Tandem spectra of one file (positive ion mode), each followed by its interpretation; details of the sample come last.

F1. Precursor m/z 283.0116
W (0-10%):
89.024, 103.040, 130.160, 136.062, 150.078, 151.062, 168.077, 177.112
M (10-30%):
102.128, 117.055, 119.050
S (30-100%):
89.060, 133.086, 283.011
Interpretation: Fragments with one fitting formula: 117.055 C5H9O3+, 103.040 C4H7O3+, 89.060 C4H9O2+, 89.024 C3H5O3+. RT 103 s.

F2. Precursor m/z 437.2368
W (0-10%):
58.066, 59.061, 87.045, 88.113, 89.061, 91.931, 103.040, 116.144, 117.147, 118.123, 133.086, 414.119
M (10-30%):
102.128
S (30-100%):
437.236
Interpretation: Fragments with one fitting formula: 118.123 C6H16NO+, 116.144 C7H18N+, 103.040 C4H7O3+, 102.128 C6H16N+, 89.061 C4H9O2+, 88.113 C5H14N+, 87.045 C4H7O2+, 59.061 C2H7N2+, 58.066 C3H8N+. RT 103 s.

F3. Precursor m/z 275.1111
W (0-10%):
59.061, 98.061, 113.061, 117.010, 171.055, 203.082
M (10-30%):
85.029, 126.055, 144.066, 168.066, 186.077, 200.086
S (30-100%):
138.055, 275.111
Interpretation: Fragments with one fitting formula: 144.066 C6H10NO3+, 85.029 C4H5O2+, 59.061 C2H7N2+. RT 103 s.

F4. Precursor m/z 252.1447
W (0-10%):
60.082 [C3H10N+], 138.128 [C9H16N+]
M (10-30%):
75.045 [C3H7O2+], 89.060 [C4H9O2+], 102.128 [C6H16N+], 132.102 [C6H14NO2+], 136.062 [C4H10NO4+], 147.064, 210.049
S (30-100%):
103.040 [C4H7O3+], 104.108 [C5H14NO+], 116.144 [C7H18N+], 146.060, 252.145 [C10H22NO6+ (precursor)]
Interpretation: Ion C10H22NO6+, likely [M]+ of C10H22NO6; structure open. This scan alone may not settle the call. RT 104 s.
Candidates for C10H22NO6 [M]+, with the chance of each: C[N+](C)(C)CCOC(=O)C(O)C(O)C(O)CO (in silico) (0.14); none of these (0.86)

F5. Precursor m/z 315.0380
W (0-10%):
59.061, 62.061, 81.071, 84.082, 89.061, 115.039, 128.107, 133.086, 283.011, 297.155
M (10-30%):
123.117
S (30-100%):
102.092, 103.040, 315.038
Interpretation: Ion formula probably C7H18NaO8P2+. Much of the strong signal is not assigned to this ion. RT 104 s.

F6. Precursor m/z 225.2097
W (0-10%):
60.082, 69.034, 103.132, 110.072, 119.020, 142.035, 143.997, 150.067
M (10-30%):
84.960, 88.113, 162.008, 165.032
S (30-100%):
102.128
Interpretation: Fragments with one fitting formula: 102.128 C6H16N+, 88.113 C5H14N+. RT 104 s.

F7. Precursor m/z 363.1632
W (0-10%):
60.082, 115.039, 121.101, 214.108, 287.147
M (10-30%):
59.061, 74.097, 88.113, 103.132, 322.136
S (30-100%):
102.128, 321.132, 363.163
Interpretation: Fragments with one fitting formula: 102.128 C6H16N+, 88.113 C5H14N+, 74.097 C4H12N+, 60.082 C3H10N+, 59.061 C2H7N2+. RT 104 s.

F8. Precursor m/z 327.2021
W (0-10%):
177.113 [C8H17O4+], 311.208
M (10-30%):
59.050 [C3H7O+], 59.061, 88.113, 98.097, 119.050 [C8H7O+], 170.154, 311.171 [C13H27O8+ (CH4 lost)], 327.201 [C14H31O8+ (precursor)]
S (30-100%):
89.061 [C4H9O2+], 103.040 [C4H7O3+], 117.055 [C5H9O3+], 133.086 [C6H13O3+]
Interpretation: [M+H]+ of C14H30O8; best candidate, uncertain: heptaethylene glycol, OCCOCCOCCOCCOCCOCCOCCO. Class: Organooxygen compounds. RT 104 s.
Candidates for C14H30O8 [M+H]+, with the chance of each: heptaethylene glycol, OCCOCCOCCOCCOCCOCCOCCO (0.56); none of these (0.44)

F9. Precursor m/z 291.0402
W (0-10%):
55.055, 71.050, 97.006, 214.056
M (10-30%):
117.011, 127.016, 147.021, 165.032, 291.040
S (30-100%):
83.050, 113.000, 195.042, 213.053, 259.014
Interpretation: Candidate ion formulas, none certain: C7H17O8P2+ 0.60. If right, neutral C7H16O8P2, [M+H]+. Under C7H17O8P2+: main product ions: 259.014 C6H13O7P2+, 195.042 C6H12O5P+, 165.032 C5H10O4P+, 147.021 C5H8O3P+, 127.016 C2H8O4P+, 113.000 CH6O4P+, 97.006 CH6O3P+, 83.050 C5H7O+, 71.050 C4H7O+, 55.055 C4H7+. RT 105 s.

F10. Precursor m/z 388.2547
W (0-10%):
87.045 [C4H7O2+], 88.113, 102.092, 102.129, 388.257 [C16H38NO9+ (precursor)]
M (10-30%):
59.061, 177.112 [C8H17O4+], 372.233
S (30-100%):
89.060 [C4H9O2+], 133.086 [C6H13O3+], 371.229 [C16H35O9+ (NH3 lost)]
Interpretation: Likely Octaethylene glycol, OCCOCCOCCOCCOCCOCCOCCOCCO (C16H34O9, [M+NH4]+). Class: Organooxygen compounds. RT 105 s.
Candidates for C16H34O9 [M+NH4]+, with the chance of each: Octaethylene glycol, OCCOCCOCCOCCOCCOCCOCCOCCO (0.89); none of these (0.11)

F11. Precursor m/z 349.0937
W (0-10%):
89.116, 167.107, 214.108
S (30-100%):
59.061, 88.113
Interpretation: Fragments with one fitting formula: 88.113 C5H14N+, 59.061 C2H7N2+. RT 105 s.

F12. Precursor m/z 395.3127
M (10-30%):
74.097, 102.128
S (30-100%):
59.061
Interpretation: Fragments with one fitting formula: 102.128 C6H16N+, 74.097 C4H12N+, 59.061 C2H7N2+. Candidate ion formulas, none certain: C19H43N2O6+ 0.15. RT 106 s.

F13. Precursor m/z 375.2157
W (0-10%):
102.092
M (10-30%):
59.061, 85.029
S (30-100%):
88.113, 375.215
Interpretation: Composition C22H31O5+; not identified further. This scan alone may not settle the call. Much of the strong signal is not assigned to this ion. RT 106 s.

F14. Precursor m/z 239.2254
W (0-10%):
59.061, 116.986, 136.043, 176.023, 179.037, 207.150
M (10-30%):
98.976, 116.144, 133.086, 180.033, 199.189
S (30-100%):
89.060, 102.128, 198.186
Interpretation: Fragments with one fitting formula: 116.144 C7H18N+, 102.128 C6H16N+, 59.061 C2H7N2+. RT 107 s.

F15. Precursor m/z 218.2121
W (0-10%):
70.066 [C4H8N+], 85.029, 102.092 [C5H12NO+], 106.087 [C4H12NO2+], 141.001, 148.076, 159.056, 176.107, 190.123, 200.201 [C12H26NO+ (H2O lost)], 202.123
M (10-30%):
75.045 [C3H7O2+], 88.076 [C4H10NO+]
S (30-100%):
218.212 [C12H28NO2+ (precursor)]
Interpretation: Ion C12H28NO2+, likely [M+H]+ of C12H27NO2; structure open. Class: Organonitrogen compounds. RT 108 s.
Candidates for C12H27NO2 [M+H]+, with the chance of each: 2-[2-hydroxyethyl(octyl)amino]ethanol, CCCCCCCCN(CCO)CCO (0.44); none of these (0.56)

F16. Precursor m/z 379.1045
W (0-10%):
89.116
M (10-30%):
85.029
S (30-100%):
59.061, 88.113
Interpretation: Fragments with one fitting formula: 88.113 C5H14N+, 85.029 C4H5O2+, 59.061 C2H7N2+. Candidate ion formulas, none certain: C19H15N4O5+ 0.16. RT 108 s.

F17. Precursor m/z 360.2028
W (0-10%):
102.128, 202.108 [C9H16NO4+], 255.113, 284.082
M (10-30%):
81.071 [C6H9+], 84.082, 88.113, 103.040 [C4H7O3+], 297.124, 329.150
S (30-100%):
59.061, 123.117 [C9H15+], 160.097 [C7H14NO3+], 360.203 [C17H30NO7+ (precursor)]
Interpretation: Ion formula probably C17H30NO7+. The call may need more than this one scan. RT 110 s.

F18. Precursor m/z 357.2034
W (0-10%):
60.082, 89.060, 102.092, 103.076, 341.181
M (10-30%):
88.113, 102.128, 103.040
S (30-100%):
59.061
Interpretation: Ion formula probably C22H29O4+. This ion alone may not settle the call. Much of the strong signal is not assigned to this ion. RT 110 s.

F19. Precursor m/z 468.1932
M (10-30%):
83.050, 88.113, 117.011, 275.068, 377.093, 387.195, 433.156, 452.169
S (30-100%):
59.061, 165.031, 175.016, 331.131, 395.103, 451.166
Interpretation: Precursor loses H2O + NH3 to 433.156. Fragments with one fitting formula: 88.113 C5H14N+, 59.061 C2H7N2+. Candidate ion formulas, none certain: C21H31N3O7P+ 0.14; C20H30N5O6S+ 0.11. RT 110 s.

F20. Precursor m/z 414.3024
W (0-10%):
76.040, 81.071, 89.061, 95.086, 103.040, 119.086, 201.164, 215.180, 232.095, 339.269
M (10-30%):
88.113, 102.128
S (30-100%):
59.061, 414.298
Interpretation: Composition C26H40NO3+; not identified further. This scan alone may not settle the call. Much of the strong signal is not assigned to this ion. RT 110 s.

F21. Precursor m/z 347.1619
W (0-10%):
113.060 [C6H9O2+], 240.089 [C11H14NO5+], 256.117, 269.129 [C16H17N2O2+ (C2H6O3 lost)], 329.150 [C18H21N2O4+ (H2O lost)], 347.162 [C18H23N2O5+ (precursor)]
M (10-30%):
227.118 [C14H15N2O+], 241.098 [C14H13N2O2+], 283.108 [C16H15N2O3+ (C2H8O2 lost)], 297.124 [C17H17N2O3+ (CH6O2 lost)], 315.134 [C17H19N2O4+ (CH4O lost)]
S (30-100%):
59.061 [C2H7N2+], 88.113 [C5H14N+], 255.113 [C15H15N2O2+ (C3H8O3 lost)]
Interpretation: Ion formula probably C18H23N2O5+. The call may need more than this one scan. RT 110 s.

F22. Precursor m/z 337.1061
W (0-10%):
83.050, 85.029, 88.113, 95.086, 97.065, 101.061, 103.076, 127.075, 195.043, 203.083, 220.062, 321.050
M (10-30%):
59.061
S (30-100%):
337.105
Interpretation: Ion formula probably C18H18NaO5+. The call may need more than this one scan. RT 111 s.

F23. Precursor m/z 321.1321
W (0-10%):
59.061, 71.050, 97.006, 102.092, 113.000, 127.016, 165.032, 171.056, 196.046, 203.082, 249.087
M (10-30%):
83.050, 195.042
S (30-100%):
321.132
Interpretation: Ion formula probably C15H22NaO6+. This ion alone may not settle the call. RT 111 s.

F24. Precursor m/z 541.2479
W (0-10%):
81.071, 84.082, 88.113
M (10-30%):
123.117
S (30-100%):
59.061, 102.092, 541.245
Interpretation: Fragments with one fitting formula: 123.117 C9H15+, 88.113 C5H14N+, 84.082 C5H10N+, 81.071 C6H9+, 59.061 C2H7N2+. RT 111 s.

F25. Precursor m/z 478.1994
W (0-10%):
102.092 [C5H12NO+], 450.203 [C25H28N3O5+ (CO lost)], 460.188 [C26H26N3O5+ (H2O lost)]
M (10-30%):
88.113 [C5H14N+], 102.128 [C6H16N+], 297.124 [C17H17N2O3+]
S (30-100%):
59.061 [C2H7N2+], 478.199 [C26H28N3O6+ (precursor)]
Interpretation: Ion formula probably C26H28N3O6+. This scan alone may not settle the call. RT 111 s.

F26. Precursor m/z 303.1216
M (10-30%):
59.061, 75.045 [C3H7O2+], 97.066 [C6H9O+], 102.128, 123.117 [C9H15+], 239.045, 256.119, 271.004
S (30-100%):
85.029 [C4H5O2+], 88.113, 99.045 [C5H7O2+], 102.092, 113.060 [C6H9O2+], 303.120 [C15H20NaO5+ (precursor)]
Interpretation: Ion formula probably C15H20NaO5+. This ion alone may not settle the call. RT 112 s.

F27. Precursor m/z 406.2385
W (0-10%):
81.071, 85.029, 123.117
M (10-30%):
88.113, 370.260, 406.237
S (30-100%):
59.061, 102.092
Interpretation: Fragments with one fitting formula: 123.117 C9H15+, 88.113 C5H14N+, 85.029 C4H5O2+, 81.071 C6H9+, 59.061 C2H7N2+. RT 112 s.

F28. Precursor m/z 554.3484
W (0-10%):
60.082 [C3H10N+], 91.930, 203.082, 554.343 [C26H53NO9P+ (precursor)]
M (10-30%):
86.097 [C5H12N+], 88.113 [C5H14N+], 102.092 [C5H12NO+], 102.128 [C6H16N+], 125.000 [C2H6O4P+], 518.329 [C26H49NO7P+ (2 H2O lost)]
S (30-100%):
59.061, 104.108 [C5H14NO+], 184.074, 536.336 [C26H51NO8P+ (H2O lost)]
Interpretation: A weak lead: PC 18:0;O, C26H52NO9P, [M+H]+. RT 113 s.

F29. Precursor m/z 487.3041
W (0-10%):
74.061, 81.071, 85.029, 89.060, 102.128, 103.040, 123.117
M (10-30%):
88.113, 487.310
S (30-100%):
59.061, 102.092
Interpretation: Fragments with one fitting formula: 123.117 C9H15+, 103.040 C4H7O3+, 102.128 C6H16N+, 89.060 C4H9O2+, 88.113 C5H14N+, 85.029 C4H5O2+, 74.061 C3H8NO+, 59.061 C2H7N2+. RT 113 s.

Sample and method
Organism: Homo sapiens
Acquired on: Q-Exactive
Preparation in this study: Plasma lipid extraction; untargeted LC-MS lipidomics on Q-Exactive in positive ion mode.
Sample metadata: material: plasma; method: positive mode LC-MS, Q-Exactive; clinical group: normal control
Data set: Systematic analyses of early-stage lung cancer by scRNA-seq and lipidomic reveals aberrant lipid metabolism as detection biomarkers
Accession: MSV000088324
